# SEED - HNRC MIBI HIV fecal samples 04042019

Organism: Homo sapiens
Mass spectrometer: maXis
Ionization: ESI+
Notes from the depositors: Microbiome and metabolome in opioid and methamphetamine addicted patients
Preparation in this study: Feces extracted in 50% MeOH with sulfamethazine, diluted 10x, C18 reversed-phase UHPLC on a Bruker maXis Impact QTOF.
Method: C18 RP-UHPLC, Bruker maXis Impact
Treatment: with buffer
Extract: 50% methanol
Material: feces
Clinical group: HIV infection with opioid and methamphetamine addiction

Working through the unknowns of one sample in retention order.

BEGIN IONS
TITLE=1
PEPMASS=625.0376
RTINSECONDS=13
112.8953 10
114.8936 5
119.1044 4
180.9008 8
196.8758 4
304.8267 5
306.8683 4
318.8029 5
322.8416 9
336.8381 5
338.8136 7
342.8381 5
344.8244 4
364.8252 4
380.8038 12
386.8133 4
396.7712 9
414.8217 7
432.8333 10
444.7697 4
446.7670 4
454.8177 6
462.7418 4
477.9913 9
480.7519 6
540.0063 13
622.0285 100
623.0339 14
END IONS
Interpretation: Reads as inorganic or metal-containing ion.

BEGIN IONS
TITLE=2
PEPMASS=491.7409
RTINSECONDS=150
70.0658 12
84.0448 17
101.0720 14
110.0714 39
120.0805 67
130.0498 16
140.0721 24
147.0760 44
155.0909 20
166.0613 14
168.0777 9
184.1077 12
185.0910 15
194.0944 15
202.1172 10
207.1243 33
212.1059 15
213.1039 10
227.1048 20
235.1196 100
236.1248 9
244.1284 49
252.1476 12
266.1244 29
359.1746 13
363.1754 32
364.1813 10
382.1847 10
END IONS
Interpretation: Small ions: 147.0760 C5H11N2O3+, 130.0498 C5H8NO3+, 120.0805 C8H10N+, 110.0714 C5H8N3+, 84.0448 C4H6NO+. Commonly read as 120.0805 (phenylalanine immonium), 110.0714 (histidine immonium), 84.0448 (glutamate or glutamine fragment), though other structures fit.

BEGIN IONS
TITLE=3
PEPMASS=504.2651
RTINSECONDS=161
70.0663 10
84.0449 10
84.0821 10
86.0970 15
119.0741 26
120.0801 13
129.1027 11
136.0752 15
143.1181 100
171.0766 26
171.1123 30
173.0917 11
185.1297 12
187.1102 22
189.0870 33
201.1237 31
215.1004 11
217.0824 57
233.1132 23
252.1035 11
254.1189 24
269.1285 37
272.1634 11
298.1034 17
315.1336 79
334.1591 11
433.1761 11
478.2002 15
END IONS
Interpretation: Small ions: 173.0917 C7H13N2O3+, 171.0766 C7H11N2O3+, 143.1181 C7H15N2O+, 129.1027 C6H13N2O+, 86.0970 C5H12N+, 84.0449 C4H6NO+.
